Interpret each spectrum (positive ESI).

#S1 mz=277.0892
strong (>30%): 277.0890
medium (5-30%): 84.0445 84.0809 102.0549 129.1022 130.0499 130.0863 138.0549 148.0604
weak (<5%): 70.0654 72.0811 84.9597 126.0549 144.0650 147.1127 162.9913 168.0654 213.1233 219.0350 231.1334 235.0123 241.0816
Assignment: Low-mass fragments fit 144.0650 C6H10NO3+, 130.0499 C5H8NO3+, 102.0549 C4H8NO2+, 84.0809 C5H10N+, 84.0445 C4H6NO+, 72.0811 C4H10N+, 70.0654 C4H8N+. tR 0.3 min.

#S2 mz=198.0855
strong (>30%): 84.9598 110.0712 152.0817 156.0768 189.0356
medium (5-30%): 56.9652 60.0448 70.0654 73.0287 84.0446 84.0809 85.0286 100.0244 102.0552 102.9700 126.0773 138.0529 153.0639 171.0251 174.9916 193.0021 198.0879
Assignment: Tentatively Citrulline, NC(=O)NCCCC(N)C(=O)O (C6H13N3O3, [M+Na]+). Another ion of the same compound would help confirm this. Confidence 0.69. tR 0.3 min.
Fragment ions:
  m/z 60.0448 C2H6NO+
  m/z 70.0654 C4H8N+
  m/z 73.0287 C3H5O2+
  m/z 84.0446 C4H6NO+
  m/z 84.0809 C5H10N+
  m/z 85.0286 C4H5O2+
  m/z 102.0552 C4H8NO2+ (C2H5N2NaO lost)
  m/z 110.0712 C5H8N3+ (CH5NaO3 lost)
  m/z 138.0529 C5H9NNaO2+ (CH4N2O lost)
  m/z 153.0639 C5H10N2NaO2+ (CH3NO lost)
  m/z 156.0768 C6H10N3O2+ (H3NaO lost)

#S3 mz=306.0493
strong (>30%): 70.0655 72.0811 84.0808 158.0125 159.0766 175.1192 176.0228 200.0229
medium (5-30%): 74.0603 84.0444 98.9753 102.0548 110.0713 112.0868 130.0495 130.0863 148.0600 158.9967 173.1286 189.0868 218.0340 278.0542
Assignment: Likely metal adduct ion. Confidence 0.52. tR 0.3 min.

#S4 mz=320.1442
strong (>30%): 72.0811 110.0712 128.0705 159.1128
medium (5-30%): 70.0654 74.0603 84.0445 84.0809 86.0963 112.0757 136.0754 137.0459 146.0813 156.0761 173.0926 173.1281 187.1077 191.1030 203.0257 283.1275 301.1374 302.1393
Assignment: Formula candidates: C12H22N3O7+ (82% of fragment height). Losses from the precursor: C5H7NO3 to 191.1030. Low-mass fragments fit 159.1128 C7H15N2O2+, 156.0761 C6H10N3O2+, 146.0813 C6H12NO3+, 112.0757 C6H10NO+, 110.0712 C5H8N3+, 86.0963 C5H12N+, 84.0809 C5H10N+, 84.0445 C4H6NO+, 74.0603 C3H8NO+, 72.0811 C4H10N+, 70.0654 C4H8N+. tR 0.3 min.

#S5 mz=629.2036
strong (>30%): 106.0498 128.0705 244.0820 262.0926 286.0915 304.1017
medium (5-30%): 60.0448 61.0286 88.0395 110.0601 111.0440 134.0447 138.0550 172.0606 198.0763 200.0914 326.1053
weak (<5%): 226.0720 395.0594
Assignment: Formula candidates: C23H37N2O18+ (98% of fragment height). If C23H37N2O18+: main product ions: 304.1017 C12H18NO8+, 286.0915 C12H16NO7+, 262.0926 C10H16NO7+, 244.0820 C10H14NO6+, 226.0720 C10H12NO5+, 200.0914 C9H14NO4+, 198.0763 C9H12NO4+, 172.0606 C7H10NO4+, 138.0550 C7H8NO2+, 134.0447 C4H8NO4+, 128.0705 C6H10NO2+, 111.0440 C6H7O2+, 110.0601 C6H8NO+, 106.0498 C3H8NO3+, 88.0395 C3H6NO2+, 61.0286 C2H5O2+, 60.0448 C2H6NO+. tR 0.3 min.

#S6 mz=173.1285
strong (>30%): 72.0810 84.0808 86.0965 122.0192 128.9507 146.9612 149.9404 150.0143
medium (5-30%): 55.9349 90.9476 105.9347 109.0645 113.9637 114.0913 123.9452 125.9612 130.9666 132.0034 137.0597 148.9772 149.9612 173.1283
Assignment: Ion C8H17N2O2+, likely [M+H]+ of C8H16N2O2; structure open. Much of the strong signal is not assigned to this ion. tR 0.5 min.

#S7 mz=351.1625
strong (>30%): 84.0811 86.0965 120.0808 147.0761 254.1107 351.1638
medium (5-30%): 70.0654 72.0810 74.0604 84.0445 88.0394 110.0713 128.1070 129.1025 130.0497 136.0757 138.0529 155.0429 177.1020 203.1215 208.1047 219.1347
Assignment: Ion C14H24N4NaO5+, likely [M+Na]+ of C14H24N4O5; structure open. Another ion of the same compound would help confirm this. Confidence 0.79. tR 0.6 min.
Fragment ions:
  m/z 70.0654 C4H8N+
  m/z 72.0810 C4H10N+
  m/z 74.0604 C3H8NO+
  m/z 84.0445 C4H6NO+
  m/z 84.0811 C5H10N+
  m/z 86.0965 C5H12N+
  m/z 88.0394 C3H6NO2+
  m/z 110.0713 C5H8N3+
  m/z 120.0808 C8H10N+
  m/z 128.1070 C7H14NO+
  m/z 129.1025 C6H13N2O+
  m/z 130.0497 C5H8NO3+
  m/z 136.0757 C8H10NO+
  m/z 138.0529 C5H9NNaO2+
  m/z 147.0761 C5H11N2O3+
  m/z 155.0429 C4H8N2NaO3+
  m/z 177.1020 C10H13N2O+
  m/z 208.1047 C8H15N3NaO2+
  m/z 254.1107 C9H17N3NaO4+ (C5H7NO lost)
  m/z 351.1638 C14H24N4NaO5+ precursor

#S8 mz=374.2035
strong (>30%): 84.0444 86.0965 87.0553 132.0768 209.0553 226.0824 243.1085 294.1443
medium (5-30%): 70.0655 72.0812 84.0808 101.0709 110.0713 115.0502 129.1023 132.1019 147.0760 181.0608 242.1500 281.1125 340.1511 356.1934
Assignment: Tentatively Asn-Gln-Ile, CCC(C)C(NC(=O)C(CCC(N)=O)NC(=O)C(N)CC(N)=O)C(=O)O or a related isomer (C15H27N5O6, [M+H]+). Likely class: Polypeptides. Confidence 0.51. tR 0.6 min.
Fragment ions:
  m/z 70.0655 C4H8N+
  m/z 72.0812 C4H10N+
  m/z 84.0444 C4H6NO+
  m/z 84.0808 C5H10N+
  m/z 86.0965 C5H12N+
  m/z 87.0553 C3H7N2O+
  m/z 101.0709 C4H9N2O+
  m/z 110.0713 C5H8N3+
  m/z 115.0502 C4H7N2O2+
  m/z 129.1023 C6H13N2O+
  m/z 132.0768 C4H10N3O2+
  m/z 132.1019 C6H14NO2+
  m/z 147.0760 C5H11N2O3+
  m/z 181.0608 C8H9N2O3+
  m/z 226.0824 C9H12N3O4+
  m/z 242.1500 C11H20N3O3+
  m/z 243.1085 C9H15N4O4+
  m/z 281.1125 C13H17N2O5+ (C2H11N3O lost)
  m/z 294.1443 C14H20N3O4+ (CH8N2O2 lost)
  m/z 356.1934 C15H26N5O5+ (H2O lost)
Possible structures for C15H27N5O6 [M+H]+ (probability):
  Asn-Gln-Ile, CCC(C)C(NC(=O)C(CCC(N)=O)NC(=O)C(N)CC(N)=O)C(=O)O, p=20%
  Asn-Gln-Leu, CC(C)CC(NC(=O)C(CCC(N)=O)NC(=O)C(N)CC(N)=O)C(=O)O, p=11%
  something else, p=69%

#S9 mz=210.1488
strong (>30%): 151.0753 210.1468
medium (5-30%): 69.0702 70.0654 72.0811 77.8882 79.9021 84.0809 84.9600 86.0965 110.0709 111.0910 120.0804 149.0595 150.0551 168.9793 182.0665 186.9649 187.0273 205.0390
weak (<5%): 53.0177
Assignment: Formula candidates: C12H20NO2+ (46% of fragment height). Losses from the precursor: C3H9N to 151.0753. Low-mass fragments fit 120.0804 C8H10N+, 86.0965 C5H12N+, 84.0809 C5H10N+, 72.0811 C4H10N+, 70.0654 C4H8N+, 69.0702 C5H9+. tR 0.6 min.

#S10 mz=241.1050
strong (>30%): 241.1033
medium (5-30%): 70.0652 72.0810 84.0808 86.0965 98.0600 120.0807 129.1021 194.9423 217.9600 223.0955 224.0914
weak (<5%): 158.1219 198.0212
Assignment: Losses from the precursor: H2O to 223.0955. Low-mass fragments fit 120.0807 C8H10N+, 86.0965 C5H12N+, 84.0808 C5H10N+, 72.0810 C4H10N+, 70.0652 C4H8N+. tR 0.7 min.

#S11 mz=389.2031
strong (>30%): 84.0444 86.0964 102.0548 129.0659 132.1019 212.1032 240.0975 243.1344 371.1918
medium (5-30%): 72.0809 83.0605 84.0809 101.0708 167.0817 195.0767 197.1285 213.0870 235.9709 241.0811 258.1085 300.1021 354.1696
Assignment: Tentatively Gln-Glu-Leu, CC(C)CC(NC(=O)C(CCC(=O)O)NC(=O)C(N)CCC(N)=O)C(=O)O or a related isomer (C16H28N4O7, [M+H]+). Likely class: Carboxylic acids and derivatives. Confidence 0.50. tR 0.8 min.
Fragment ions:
  m/z 72.0809 C4H10N+
  m/z 83.0605 C4H7N2+
  m/z 84.0444 C4H6NO+
  m/z 84.0809 C5H10N+
  m/z 86.0964 C5H12N+
  m/z 101.0708 C4H9N2O+
  m/z 102.0548 C4H8NO2+
  m/z 129.0659 C5H9N2O2+
  m/z 132.1019 C6H14NO2+
  m/z 167.0817 C8H11N2O2+
  m/z 195.0767 C9H11N2O3+
  m/z 197.1285 C10H17N2O2+
  m/z 212.1032 C9H14N3O3+
  m/z 213.0870 C9H13N2O4+
  m/z 240.0975 C10H14N3O4+
  m/z 241.0811 C10H13N2O5+
  m/z 243.1344 C11H19N2O4+
  m/z 258.1085 C10H16N3O5+
  m/z 371.1918 C16H27N4O6+ (H2O lost)
Possible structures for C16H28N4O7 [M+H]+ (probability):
  Gln-Glu-Leu, CC(C)CC(NC(=O)C(CCC(=O)O)NC(=O)C(N)CCC(N)=O)C(=O)O, p=34%
  Gln-Glu-Ile, CCC(C)C(NC(=O)C(CCC(=O)O)NC(=O)C(N)CCC(N)=O)C(=O)O, p=9%
  Glu-Gln-Leu, CC(C)CC(NC(=O)C(CCC(N)=O)NC(=O)C(N)CCC(=O)O)C(=O)O, p=8%
  something else, p=49%

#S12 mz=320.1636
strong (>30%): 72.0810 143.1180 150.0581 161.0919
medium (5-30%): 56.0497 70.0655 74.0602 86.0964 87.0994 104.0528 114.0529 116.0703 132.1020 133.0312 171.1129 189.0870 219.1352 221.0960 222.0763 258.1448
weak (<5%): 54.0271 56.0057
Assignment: Ion C13H26N3O4S+, likely [M+H]+ of C13H25N3O4S; structure open. This scan alone may not settle the call. Confidence 0.92. tR 0.9 min.
Fragment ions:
  m/z 56.0497 C3H6N+
  m/z 70.0655 C4H8N+
  m/z 72.0810 C4H10N+
  m/z 74.0602 C3H8NO+
  m/z 86.0964 C5H12N+
  m/z 104.0528 C4H10NS+
  m/z 116.0703 C5H10NO2+
  m/z 132.1020 C6H14NO2+
  m/z 133.0312 C5H9O2S+
  m/z 143.1180 C7H15N2O+
  m/z 150.0581 C5H12NO2S+
  m/z 161.0919 C6H13N2O3+
  m/z 171.1129 C8H15N2O2+
  m/z 189.0870 C7H13N2O4+
  m/z 221.0960 C8H17N2O3S+ (C5H9NO lost)
  m/z 258.1448 C11H20N3O4+ (C2H6S lost)

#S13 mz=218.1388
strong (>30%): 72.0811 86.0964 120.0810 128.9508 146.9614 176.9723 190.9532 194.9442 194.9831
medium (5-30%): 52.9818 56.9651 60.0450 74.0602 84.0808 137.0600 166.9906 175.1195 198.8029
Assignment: Tentative composition C10H20NO4+. Much of the strong signal is not assigned to this ion. tR 0.9 min.

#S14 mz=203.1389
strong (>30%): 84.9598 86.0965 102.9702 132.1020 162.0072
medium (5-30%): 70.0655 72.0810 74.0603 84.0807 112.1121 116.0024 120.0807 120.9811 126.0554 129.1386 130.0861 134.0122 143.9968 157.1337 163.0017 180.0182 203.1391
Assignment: Ion C9H19N2O3+, likely [M+H]+ of C9H18N2O3; structure open. tR 0.9 min.

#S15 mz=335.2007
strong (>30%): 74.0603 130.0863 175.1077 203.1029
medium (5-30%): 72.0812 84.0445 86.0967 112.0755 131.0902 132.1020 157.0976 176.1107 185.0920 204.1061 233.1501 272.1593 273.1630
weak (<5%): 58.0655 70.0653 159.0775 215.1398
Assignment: Formula candidates: C15H31N2O4S+ (89% of fragment height). Low-mass fragments fit 132.1020 C6H14NO2+, 130.0863 C6H12NO2+, 86.0967 C5H12N+, 84.0445 C4H6NO+, 74.0603 C3H8NO+, 72.0812 C4H10N+. tR 1.0 min.

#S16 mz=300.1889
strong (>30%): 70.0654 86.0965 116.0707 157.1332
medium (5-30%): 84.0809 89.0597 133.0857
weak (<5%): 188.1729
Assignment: Low-mass fragments fit 116.0707 C5H10NO2+, 89.0597 C4H9O2+, 86.0965 C5H12N+, 84.0809 C5H10N+, 70.0654 C4H8N+. tR 1.5 min.

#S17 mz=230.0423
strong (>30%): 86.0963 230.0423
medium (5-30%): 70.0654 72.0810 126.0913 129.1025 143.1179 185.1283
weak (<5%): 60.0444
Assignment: Tentative composition C10H9NNaO4+. Another ion of the same compound would help confirm this. tR 1.5 min.

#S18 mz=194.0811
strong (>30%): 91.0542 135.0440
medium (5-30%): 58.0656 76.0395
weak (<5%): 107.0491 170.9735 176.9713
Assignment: [M+H]+ of C10H11NO3, probably Phenylacetylglycine, O=C(O)CNC(=O)Cc1ccccc1. Likely class: Carboxylic acids and derivatives. Confidence 0.88. tR 1.8 min.
Fragment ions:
  m/z 58.0656 C3H8N+
  m/z 76.0395 C2H6NO2+
  m/z 91.0542 C7H7+ benzyl/tropylium
  m/z 107.0491 C7H7O+ (C3H5NO2 lost)
  m/z 135.0440 C8H7O2+ (C2H5NO lost)
Possible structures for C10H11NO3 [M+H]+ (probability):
  Phenylacetylglycine, O=C(O)CNC(=O)Cc1ccccc1, p=88%
  something else, p=12%

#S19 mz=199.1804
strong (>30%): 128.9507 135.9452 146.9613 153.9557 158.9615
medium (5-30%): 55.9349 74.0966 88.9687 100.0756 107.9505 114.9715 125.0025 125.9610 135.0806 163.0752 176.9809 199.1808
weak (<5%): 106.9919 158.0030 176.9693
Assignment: Tentative composition C11H23N2O+. This scan alone may not settle the call. Much of the strong signal is not assigned to this ion. tR 1.9 min.

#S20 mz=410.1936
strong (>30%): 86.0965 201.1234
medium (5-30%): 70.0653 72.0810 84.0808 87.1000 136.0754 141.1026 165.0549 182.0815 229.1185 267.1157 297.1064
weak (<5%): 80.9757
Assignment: Tentatively Ile-Asp-Tyr, CCC(C)C(N)C(=O)NC(CC(=O)O)C(=O)NC(Cc1ccc(O)cc1)C(=O)O or a related isomer (C19H27N3O7, [M+H]+). Confidence 0.52. tR 2.1 min.
Fragment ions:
  m/z 70.0653 C4H8N+
  m/z 72.0810 C4H10N+
  m/z 84.0808 C5H10N+
  m/z 86.0965 C5H12N+
  m/z 136.0754 C8H10NO+
  m/z 141.1026 C7H13N2O+
  m/z 165.0549 C9H9O3+
  m/z 182.0815 C9H12NO3+
  m/z 201.1234 C9H17N2O3+
  m/z 229.1185 C10H17N2O4+
Possible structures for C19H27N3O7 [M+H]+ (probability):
  Ile-Asp-Tyr, CCC(C)C(N)C(=O)NC(CC(=O)O)C(=O)NC(Cc1ccc(O)cc1)C(=O)O, p=37%
  Leu-Asp-Tyr, CC(C)CC(N)C(=O)NC(CC(=O)O)C(=O)NC(Cc1ccc(O)cc1)C(=O)O, p=8%
  something else, p=55%

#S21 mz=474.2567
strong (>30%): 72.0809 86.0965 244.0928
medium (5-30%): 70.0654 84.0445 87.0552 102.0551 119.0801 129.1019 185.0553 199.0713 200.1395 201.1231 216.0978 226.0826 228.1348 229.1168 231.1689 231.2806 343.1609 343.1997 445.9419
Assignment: Low-mass fragments fit 102.0551 C4H8NO2+, 87.0552 C3H7N2O+, 86.0965 C5H12N+, 84.0445 C4H6NO+, 72.0809 C4H10N+, 70.0654 C4H8N+. tR 2.2 min.

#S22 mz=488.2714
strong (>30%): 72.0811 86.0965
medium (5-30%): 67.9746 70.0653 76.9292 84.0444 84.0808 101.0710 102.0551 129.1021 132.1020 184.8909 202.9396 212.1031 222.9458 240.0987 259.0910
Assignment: Tentative composition C21H38N5O8+. Confidence 0.66. tR 2.2 min.
Fragment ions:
  m/z 70.0653 C4H8N+
  m/z 72.0811 C4H10N+
  m/z 84.0444 C4H6NO+
  m/z 84.0808 C5H10N+
  m/z 86.0965 C5H12N+
  m/z 101.0710 C4H9N2O+
  m/z 102.0551 C4H8NO2+
  m/z 129.1021 C6H13N2O+
  m/z 132.1020 C6H14NO2+
  m/z 212.1031 C9H14N3O3+
  m/z 240.0987 C10H14N3O4+

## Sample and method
Sample origin: Rattus norvegicus
Instrument: maXis
Preparation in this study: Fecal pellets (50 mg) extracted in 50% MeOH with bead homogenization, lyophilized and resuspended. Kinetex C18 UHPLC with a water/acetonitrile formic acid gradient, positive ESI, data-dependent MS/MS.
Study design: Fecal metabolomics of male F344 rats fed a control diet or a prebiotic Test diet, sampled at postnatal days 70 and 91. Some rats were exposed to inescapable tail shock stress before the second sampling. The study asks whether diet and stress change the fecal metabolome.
Material: feces
Method: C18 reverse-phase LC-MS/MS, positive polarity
Project: MJ2.1 Metaboloties - C18-LC-MS/MS - Positive polarity
Keywords: MJ2.1 metabolites
MassIVE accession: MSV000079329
